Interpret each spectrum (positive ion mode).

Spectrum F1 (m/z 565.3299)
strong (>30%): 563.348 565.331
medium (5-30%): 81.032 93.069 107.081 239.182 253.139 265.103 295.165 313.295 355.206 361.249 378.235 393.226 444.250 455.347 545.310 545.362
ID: Low-mass fragments fit 107.081 C3H11N2O2+. Eluted at 6.9 min.

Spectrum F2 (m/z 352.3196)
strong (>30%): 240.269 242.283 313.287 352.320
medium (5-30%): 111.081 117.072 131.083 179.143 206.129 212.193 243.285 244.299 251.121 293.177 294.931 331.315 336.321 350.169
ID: The ion is C22H42NO2+. This scan alone may not settle the call. Eluted at 7.4 min.

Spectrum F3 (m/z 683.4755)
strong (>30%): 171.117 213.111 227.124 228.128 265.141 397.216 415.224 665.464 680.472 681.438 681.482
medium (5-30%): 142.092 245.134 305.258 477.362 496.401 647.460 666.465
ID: Losses from the precursor: H2O to 665.464. Low-mass fragments fit 171.117 C13H15+. Eluted at 8.2 min.

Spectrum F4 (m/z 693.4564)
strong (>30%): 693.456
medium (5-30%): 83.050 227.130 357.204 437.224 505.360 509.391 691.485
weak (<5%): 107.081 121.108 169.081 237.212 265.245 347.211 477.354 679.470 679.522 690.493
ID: Tentative composition C37H66NaO10+. This scan alone may not settle the call. Eluted at 8.3 min.

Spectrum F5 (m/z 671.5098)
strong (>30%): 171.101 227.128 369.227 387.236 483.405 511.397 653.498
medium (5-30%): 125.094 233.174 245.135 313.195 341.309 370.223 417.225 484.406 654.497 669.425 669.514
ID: Losses from the precursor: H2O to 653.498. Formula candidates: C39H67N4O5+ 0.20. Eluted at 8.7 min.

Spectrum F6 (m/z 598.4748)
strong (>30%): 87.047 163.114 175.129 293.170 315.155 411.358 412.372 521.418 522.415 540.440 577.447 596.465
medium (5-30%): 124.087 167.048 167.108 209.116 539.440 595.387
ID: Unknown. Eluted at 9.0 min.

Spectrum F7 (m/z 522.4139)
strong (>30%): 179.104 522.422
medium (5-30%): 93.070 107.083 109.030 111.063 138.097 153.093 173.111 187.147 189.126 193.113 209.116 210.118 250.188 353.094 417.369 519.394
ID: Low-mass fragments fit 93.070 C7H9+. Eluted at 9.0 min.

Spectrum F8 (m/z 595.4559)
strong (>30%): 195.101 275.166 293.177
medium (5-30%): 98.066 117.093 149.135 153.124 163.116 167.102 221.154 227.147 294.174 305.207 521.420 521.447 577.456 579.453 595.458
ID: Unknown. Eluted at 9.1 min.

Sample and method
Instrument: maXis
Run type: blank
Title: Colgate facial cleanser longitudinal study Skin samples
Tags: Facial cleanser, skin, temporal
Repository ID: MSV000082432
